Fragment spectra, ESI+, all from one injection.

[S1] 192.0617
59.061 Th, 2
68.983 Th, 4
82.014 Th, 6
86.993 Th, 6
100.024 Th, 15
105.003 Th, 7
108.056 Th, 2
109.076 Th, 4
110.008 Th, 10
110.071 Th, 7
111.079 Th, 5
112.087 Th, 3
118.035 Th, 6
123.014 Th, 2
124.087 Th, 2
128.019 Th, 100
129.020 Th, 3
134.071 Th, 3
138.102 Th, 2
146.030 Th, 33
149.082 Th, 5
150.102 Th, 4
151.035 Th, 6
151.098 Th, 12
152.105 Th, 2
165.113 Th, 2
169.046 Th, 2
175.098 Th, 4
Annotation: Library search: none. Formula: undetermined. Elutes at 6.7 min.

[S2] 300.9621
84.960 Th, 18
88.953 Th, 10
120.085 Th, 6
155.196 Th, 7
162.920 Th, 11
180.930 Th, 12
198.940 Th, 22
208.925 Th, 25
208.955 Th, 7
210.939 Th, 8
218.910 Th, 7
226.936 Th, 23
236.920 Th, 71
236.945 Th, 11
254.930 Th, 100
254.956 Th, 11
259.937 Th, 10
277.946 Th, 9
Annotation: Likely inorganic or metal-containing ion. Estimated probability 0.80. Elutes at 5.9 min.

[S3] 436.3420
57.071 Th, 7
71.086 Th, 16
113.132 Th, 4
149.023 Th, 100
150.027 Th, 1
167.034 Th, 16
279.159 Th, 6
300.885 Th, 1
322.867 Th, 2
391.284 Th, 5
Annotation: Ion C26H46NO4+, likely [M+NH4]+ of C26H42O4; structure open. Class: Benzene and substituted derivatives. Estimated probability 0.93. Elutes at 6.8 min.
Annotated peaks: 391.284: C24H39O4+ (C2H7N lost) | 279.159: C16H23O4+ (C10H23N lost) | 167.034: C8H7O4+ | 149.023: C8H5O3+ | 71.086: C5H11+ | 57.071: C4H9+
Structure candidates for C26H42O4 [M+NH4]+, most likely first: Dinonyl phthalate, CCCCCCCCCOC(=O)c1ccccc1C(=O)OCCCCCCCCC: 0.11 | Octyl decyl phthalate, CCCCCCCCCCOC(=O)c1ccccc1C(=O)OCCCCCCCC: 0.05 | 1-O-heptyl 2-O-undecyl benzene-1,2-dicarboxylate, CCCCCCCCCCCOC(=O)c1ccccc1C(=O)OCCCCCCC: 0.04 | bis(2-ethylheptyl) benzene-1,2-dicarboxylate, CCCCCC(CC)COC(=O)c1ccccc1C(=O)OCC(CC)CCCCC: 0.03 | something else: 0.77

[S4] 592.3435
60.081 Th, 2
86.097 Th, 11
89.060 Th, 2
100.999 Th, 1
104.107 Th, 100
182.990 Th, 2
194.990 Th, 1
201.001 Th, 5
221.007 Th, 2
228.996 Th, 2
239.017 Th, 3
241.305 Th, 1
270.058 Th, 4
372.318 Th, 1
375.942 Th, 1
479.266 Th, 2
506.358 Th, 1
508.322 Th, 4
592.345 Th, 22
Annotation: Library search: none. Formula: undetermined. Low-mass fragments fit 104.107 C5H14NO+, 86.097 C5H12N+. Elutes at 5.4 min.

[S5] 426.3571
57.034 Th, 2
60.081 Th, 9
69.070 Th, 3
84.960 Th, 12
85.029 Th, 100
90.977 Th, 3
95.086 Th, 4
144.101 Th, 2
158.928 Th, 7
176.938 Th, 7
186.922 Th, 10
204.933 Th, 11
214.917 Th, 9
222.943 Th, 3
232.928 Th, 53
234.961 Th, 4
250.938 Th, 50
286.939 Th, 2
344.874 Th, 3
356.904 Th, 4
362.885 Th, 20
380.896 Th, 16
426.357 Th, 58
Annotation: The ion is C25H48NO4+. Some main peaks are unassigned, so the spectrum may be mixed. Elutes at 5.0 min.

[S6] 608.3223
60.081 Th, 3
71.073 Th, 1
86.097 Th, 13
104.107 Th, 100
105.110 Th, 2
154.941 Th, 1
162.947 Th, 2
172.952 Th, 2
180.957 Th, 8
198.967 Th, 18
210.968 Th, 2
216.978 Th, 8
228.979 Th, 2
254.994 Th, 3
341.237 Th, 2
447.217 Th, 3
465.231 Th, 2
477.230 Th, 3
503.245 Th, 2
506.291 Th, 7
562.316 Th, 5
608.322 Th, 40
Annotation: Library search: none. Formula: undetermined. Low-mass fragments fit 104.107 C5H14NO+, 86.097 C5H12N+. Elutes at 5.4 min.

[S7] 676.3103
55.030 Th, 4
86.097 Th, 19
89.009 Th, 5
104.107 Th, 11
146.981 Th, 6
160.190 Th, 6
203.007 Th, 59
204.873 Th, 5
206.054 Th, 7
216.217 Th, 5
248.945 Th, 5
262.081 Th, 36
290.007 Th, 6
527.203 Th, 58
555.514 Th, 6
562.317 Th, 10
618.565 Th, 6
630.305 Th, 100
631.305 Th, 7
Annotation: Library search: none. Formula: undetermined. Neutral losses: CH2O2 to 630.305. Low-mass fragments fit 104.107 C5H14NO+, 86.097 C5H12N+. Elutes at 5.4 min.

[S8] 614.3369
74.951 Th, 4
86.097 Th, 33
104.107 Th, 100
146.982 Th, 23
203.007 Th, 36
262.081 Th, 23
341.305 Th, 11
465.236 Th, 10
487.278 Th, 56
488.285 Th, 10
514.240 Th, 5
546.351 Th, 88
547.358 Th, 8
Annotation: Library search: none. Formula: undetermined. Low-mass fragments fit 104.107 C5H14NO+, 86.097 C5H12N+. Elutes at 5.4 min.

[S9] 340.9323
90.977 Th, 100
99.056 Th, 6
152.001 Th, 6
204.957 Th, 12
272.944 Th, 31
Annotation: Likely inorganic or metal-containing ion. Estimated probability 0.80. Elutes at 6.7 min.

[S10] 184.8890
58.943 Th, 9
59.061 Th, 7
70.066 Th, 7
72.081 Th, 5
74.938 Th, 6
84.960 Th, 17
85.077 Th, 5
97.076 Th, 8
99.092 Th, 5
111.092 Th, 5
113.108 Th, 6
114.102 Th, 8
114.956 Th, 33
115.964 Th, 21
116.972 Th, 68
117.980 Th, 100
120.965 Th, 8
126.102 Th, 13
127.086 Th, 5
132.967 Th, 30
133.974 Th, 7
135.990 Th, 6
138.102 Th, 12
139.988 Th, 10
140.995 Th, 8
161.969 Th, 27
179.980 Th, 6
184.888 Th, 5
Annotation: Likely inorganic or metal-containing ion. Estimated probability 0.80. Elutes at 6.7 min.

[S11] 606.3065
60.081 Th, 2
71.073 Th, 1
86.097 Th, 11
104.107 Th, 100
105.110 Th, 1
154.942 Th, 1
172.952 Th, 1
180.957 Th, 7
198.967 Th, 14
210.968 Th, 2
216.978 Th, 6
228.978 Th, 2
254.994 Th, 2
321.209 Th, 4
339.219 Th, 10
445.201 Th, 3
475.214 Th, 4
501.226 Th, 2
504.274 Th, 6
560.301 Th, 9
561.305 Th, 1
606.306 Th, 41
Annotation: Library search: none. Ranked ion formulas (unconfirmed): C30H49NNaO8S+ 0.21. Low-mass fragments fit 104.107 C5H14NO+, 86.097 C5H12N+. Elutes at 4.9 min.

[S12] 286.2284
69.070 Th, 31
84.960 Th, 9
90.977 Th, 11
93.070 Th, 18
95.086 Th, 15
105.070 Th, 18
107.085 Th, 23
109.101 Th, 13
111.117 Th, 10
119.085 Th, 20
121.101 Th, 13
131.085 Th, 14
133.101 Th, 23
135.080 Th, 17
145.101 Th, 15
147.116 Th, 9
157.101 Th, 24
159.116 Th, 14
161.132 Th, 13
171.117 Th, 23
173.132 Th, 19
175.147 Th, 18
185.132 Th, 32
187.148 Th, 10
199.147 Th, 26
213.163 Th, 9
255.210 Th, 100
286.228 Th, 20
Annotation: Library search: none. Formula: undetermined. Low-mass fragments fit 173.132 C13H17+, 171.117 C13H15+, 161.132 C12H17+, 159.116 C12H15+, 157.101 C12H13+, 147.116 C11H15+, 145.101 C11H13+, 133.101 C10H13+, 131.085 C10H11+, 121.101 C9H13+, 119.085 C9H11+, 111.117 C8H15+, 109.101 C8H13+, 107.085 C8H11+, 105.070 C8H9+, 95.086 C7H11+, 93.070 C7H9+. Elutes at 5.7 min.

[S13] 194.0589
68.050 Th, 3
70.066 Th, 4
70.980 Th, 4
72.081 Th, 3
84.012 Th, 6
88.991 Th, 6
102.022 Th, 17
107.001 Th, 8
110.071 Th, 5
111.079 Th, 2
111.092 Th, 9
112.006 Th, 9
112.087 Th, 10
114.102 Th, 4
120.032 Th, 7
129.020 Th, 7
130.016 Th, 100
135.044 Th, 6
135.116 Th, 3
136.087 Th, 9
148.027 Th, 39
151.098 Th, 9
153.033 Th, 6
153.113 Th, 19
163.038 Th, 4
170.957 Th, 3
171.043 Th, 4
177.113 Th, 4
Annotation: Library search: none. Formula: undetermined. Low-mass fragments fit 112.087 C5H10N3+. Elutes at 6.4 min.

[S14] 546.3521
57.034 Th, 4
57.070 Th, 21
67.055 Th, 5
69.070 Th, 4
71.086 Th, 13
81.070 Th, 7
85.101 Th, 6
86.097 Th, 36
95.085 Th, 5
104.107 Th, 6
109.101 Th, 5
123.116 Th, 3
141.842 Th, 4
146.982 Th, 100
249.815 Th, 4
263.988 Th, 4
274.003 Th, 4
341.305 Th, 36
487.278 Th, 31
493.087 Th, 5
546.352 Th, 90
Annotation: Ion C26H54NNaO7P+, likely [M+Na]+ of C26H54NO7P; structure open. Estimated probability 0.99. Elutes at 5.2 min.
Annotated peaks: 546.352: precursor | 487.278: C23H45NaO7P+ (C3H9N lost) | 341.305: C21H41O3+ | 146.982: C2H5NaO4P+ | 109.101: C8H13+ | 104.107: C5H14NO+ | 95.085: C7H11+ | 86.097: C5H12N+ | 85.101: C6H13+ | 81.070: C6H9+ | 71.086: C5H11+ | 67.055: C5H7+ | 57.070: C4H9+ | 57.034: C3H5O+

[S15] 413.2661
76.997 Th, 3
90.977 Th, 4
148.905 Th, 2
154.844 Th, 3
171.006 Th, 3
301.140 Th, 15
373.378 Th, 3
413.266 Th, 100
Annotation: Best ion formula, uncertain: C24H38NaO4+. A better scan would help confirm this. Elutes at 6.8 min.

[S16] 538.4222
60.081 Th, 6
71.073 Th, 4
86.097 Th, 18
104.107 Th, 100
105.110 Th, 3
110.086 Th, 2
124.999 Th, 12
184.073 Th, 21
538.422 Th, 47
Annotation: Ion C28H61NO6P+, likely [M+H]+ of C28H60NO6P; structure open. Class: Glycerophospholipids. Estimated probability 0.88. Elutes at 6.2 min.
Annotated peaks: 538.422: precursor | 184.073: C5H15NO4P+ | 124.999: C2H6O4P+ | 104.107: C5H14NO+ | 86.097: C5H12N+ | 60.081: C3H10N+

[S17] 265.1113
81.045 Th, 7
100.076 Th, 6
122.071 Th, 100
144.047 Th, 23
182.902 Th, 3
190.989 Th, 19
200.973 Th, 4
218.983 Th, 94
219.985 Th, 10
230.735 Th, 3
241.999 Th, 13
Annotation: The ion is C12H17N4OS+. Some main peaks are unassigned, so the spectrum may be mixed. Elutes at 6.3 min.

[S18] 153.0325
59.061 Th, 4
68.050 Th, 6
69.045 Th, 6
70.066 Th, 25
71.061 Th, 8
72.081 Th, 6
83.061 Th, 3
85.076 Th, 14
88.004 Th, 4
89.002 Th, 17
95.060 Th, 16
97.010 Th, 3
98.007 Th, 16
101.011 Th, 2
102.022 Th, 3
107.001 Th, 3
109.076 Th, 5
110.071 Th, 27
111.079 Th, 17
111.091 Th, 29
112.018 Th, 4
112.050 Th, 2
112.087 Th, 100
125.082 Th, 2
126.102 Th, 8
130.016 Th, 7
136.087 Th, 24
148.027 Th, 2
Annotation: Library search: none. Formula: undetermined. Low-mass fragments fit 71.061 C3H7N2+. Elutes at 6.6 min.

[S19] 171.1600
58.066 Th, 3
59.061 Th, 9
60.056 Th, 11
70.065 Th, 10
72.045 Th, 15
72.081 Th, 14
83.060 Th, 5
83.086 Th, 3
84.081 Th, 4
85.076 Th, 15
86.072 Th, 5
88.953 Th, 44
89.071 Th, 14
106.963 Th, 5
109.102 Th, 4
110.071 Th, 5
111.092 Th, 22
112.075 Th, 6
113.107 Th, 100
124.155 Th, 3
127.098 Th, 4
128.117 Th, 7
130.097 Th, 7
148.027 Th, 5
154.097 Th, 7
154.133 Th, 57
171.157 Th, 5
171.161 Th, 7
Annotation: Ion C8H19N4+, likely [M+H]+ of C8H18N4; structure open. Estimated probability 0.83. Elutes at 6.5 min.
Annotated peaks: 171.161: precursor | 154.133: C8H16N3+ (NH3 lost) | 128.117: C6H14N3+ (C2H5N lost) | 113.107: C6H13N2+ (C2H6N2 lost) | 111.092: C6H11N2+ (C2H8N2 lost) | 86.072: C3H8N3+ (C5H11N lost) | 85.076: C4H9N2+ (C4H10N2 lost) | 83.060: C4H7N2+ (C4H12N2 lost) | 72.081: C4H10N+ (C4H9N3 lost) | 70.065: C4H8N+ (C4H11N3 lost) | 59.061: C2H7N2+ (C6H12N2 lost)

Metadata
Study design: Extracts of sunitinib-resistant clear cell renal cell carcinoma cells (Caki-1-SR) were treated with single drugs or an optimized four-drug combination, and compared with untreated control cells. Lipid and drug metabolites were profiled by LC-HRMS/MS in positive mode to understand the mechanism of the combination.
This injection: material: cancer cell extract; method: positive mode LC-MS, Q Exactive; run type: medium control
Dataset: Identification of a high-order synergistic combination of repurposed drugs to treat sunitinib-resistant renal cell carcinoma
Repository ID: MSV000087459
